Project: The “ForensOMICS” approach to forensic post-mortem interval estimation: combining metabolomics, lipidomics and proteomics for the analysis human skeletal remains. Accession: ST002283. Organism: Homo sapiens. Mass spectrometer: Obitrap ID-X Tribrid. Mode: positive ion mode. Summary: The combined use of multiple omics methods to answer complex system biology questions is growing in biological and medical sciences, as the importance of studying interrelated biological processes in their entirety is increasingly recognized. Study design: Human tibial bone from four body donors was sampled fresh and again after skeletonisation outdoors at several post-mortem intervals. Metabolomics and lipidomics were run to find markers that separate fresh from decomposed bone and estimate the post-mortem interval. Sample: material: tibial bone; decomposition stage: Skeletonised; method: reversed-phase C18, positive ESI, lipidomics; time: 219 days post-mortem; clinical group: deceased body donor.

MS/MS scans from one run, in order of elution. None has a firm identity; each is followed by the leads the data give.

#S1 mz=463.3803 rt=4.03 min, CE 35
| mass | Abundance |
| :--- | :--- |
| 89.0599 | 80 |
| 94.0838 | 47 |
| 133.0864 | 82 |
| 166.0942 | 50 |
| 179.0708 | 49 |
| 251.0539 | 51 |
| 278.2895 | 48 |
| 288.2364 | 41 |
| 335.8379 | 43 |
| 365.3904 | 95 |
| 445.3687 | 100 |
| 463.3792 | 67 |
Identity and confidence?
Neutral losses: H2O to 445.3687. Best ion formula, uncertain: C29H51O4+. A better scan would help confirm this. The spectrum may be mixed.

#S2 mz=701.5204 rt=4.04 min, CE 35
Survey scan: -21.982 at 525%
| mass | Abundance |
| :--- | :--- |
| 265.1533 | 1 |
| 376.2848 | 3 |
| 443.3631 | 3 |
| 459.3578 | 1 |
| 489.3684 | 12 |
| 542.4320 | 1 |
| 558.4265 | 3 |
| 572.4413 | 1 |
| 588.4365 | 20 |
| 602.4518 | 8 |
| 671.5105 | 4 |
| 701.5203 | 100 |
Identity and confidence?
Neutral losses: CH2O to 671.5105. Fragment formulas: 671.5105 C37H68N4NaO5+, 443.3631 C28H47N2O2+. Best ion formula, uncertain: C38H70N4NaO6+. Estimated probability 0.78.

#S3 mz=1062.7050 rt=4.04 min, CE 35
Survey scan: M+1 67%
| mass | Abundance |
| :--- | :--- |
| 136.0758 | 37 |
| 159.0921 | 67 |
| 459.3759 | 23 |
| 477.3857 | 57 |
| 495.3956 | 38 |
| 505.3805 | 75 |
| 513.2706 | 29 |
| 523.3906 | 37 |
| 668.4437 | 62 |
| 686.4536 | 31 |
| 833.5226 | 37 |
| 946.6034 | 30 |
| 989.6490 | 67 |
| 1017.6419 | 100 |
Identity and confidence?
Small ions: 159.0921 C10H11N2+, 136.0758 C8H10NO+. No confident formula. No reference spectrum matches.

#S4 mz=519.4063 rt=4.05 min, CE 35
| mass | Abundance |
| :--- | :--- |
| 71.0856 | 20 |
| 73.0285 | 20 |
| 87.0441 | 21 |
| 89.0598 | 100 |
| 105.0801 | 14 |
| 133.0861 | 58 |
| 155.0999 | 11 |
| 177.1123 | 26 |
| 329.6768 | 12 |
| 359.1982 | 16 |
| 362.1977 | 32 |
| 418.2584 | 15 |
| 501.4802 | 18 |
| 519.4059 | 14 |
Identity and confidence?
Small ions: 89.0598 C4H9O2+, 87.0441 C4H7O2+, 73.0285 C3H5O2+. No confident formula. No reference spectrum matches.

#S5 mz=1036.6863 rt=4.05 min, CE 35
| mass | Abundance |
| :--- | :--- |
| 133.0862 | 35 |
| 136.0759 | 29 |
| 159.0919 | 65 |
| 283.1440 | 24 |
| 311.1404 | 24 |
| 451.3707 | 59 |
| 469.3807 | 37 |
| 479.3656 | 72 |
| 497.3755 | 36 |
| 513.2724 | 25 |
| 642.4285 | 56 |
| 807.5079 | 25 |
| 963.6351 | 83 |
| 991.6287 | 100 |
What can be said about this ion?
Neutral losses: C2H7N to 991.6287. Small ions: 159.0919 C10H11N2+, 136.0759 C8H10NO+. No confident formula. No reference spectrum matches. The spectrum may be mixed.

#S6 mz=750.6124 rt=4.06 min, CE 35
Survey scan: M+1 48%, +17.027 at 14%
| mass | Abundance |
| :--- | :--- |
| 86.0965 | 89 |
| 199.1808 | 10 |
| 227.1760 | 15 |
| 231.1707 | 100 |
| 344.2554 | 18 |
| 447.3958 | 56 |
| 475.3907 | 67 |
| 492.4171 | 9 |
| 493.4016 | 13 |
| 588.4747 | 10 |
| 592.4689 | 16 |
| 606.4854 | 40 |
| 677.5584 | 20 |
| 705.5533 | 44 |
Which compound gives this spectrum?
Neutral losses: C2H7N to 705.5533. Small ions: 86.0965 C5H12N+. No confident formula. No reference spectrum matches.

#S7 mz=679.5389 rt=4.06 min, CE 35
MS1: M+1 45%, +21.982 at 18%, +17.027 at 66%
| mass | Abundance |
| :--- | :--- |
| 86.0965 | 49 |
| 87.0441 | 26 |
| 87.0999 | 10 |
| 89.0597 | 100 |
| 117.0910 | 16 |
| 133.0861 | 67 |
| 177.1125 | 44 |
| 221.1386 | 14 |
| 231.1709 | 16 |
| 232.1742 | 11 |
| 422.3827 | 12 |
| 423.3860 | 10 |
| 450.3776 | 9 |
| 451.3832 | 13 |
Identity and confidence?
Ion C38H71N4O6+, likely [M+H]+ of C38H70N4O6; structure open. Another ion of the same compound would help confirm this. Estimated probability 0.77.

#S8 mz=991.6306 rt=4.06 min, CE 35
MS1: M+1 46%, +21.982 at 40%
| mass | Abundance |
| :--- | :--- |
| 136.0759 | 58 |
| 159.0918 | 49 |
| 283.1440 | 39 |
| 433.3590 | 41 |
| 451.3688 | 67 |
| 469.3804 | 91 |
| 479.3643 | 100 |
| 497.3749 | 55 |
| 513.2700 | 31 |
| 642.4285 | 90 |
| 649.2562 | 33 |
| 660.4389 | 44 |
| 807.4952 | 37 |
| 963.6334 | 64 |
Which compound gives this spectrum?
Neutral losses: CO to 963.6334. Best ion formula, uncertain: C58H83N6O8+. Estimated probability 0.50.

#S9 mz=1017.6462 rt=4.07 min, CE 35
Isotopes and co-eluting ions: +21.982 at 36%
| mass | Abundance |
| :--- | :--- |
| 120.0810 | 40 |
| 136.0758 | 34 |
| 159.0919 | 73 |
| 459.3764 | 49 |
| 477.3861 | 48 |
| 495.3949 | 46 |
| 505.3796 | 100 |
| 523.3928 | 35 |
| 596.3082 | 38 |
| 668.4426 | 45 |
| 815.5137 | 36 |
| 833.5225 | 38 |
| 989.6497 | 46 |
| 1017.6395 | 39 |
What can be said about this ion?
Neutral losses: CO to 989.6497. Small ions: 159.0919 C10H11N2+, 136.0758 C8H10NO+, 120.0810 C8H10N+. No confident formula. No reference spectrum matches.

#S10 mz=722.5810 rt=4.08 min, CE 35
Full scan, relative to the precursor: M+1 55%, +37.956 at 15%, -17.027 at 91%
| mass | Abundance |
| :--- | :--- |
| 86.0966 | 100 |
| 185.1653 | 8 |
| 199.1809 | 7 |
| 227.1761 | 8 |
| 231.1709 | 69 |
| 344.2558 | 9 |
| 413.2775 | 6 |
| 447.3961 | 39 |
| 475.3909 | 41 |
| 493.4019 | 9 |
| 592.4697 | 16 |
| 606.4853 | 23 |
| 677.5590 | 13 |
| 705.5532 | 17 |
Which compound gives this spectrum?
Neutral losses: NH3 to 705.5532, CH3NO to 677.5590. Fragment formulas: 705.5532 C40H73N4O6+, 606.4853 C35H64N3O5+, 475.3909 C29H51N2O3+, 447.3961 C28H51N2O2+, 231.1709 C11H23N2O3+, 86.0966 C5H12N+. Ion C40H76N5O6+, likely [M+NH4]+ of C40H72N4O6; structure open. Estimated probability 0.73.

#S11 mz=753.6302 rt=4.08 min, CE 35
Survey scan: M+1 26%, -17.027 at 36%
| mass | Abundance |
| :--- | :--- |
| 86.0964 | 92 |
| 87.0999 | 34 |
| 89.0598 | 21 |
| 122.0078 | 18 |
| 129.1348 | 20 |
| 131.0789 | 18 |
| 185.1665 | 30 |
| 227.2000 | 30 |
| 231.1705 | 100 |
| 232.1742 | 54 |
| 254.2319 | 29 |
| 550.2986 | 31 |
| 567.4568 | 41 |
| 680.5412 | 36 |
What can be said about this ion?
Small ions: 89.0598 C4H9O2+, 86.0964 C5H12N+. No confident formula. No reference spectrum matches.

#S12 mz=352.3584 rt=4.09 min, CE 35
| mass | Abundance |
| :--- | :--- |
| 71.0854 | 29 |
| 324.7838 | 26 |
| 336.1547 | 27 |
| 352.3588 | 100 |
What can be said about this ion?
Best ion formula, uncertain: C23H46NO+.

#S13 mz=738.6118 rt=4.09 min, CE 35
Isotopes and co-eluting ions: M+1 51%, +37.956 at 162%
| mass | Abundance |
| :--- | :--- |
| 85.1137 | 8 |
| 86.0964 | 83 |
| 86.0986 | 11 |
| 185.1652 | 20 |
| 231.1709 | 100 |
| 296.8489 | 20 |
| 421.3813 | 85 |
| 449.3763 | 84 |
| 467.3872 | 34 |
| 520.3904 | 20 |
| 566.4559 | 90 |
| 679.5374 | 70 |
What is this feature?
Neutral losses: C3H9N to 679.5374. Small ions: 86.0964 C5H12N+. No confident formula. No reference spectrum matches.

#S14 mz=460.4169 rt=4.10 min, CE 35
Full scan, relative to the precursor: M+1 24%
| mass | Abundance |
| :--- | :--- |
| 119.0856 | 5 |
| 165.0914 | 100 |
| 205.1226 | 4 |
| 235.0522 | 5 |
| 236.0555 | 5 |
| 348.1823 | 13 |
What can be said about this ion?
Best ion formula, uncertain: C30H54NO2+. A better scan would help confirm this. Estimated probability 0.78.

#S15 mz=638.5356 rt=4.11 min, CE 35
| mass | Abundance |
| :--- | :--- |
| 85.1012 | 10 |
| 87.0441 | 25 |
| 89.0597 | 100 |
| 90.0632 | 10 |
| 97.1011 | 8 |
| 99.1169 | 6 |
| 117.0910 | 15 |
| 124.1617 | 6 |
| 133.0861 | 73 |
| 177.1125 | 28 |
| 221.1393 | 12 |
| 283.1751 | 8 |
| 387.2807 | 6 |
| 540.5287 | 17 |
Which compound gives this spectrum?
Best ion formula, uncertain: C38H72NO6+. Estimated probability 0.50.
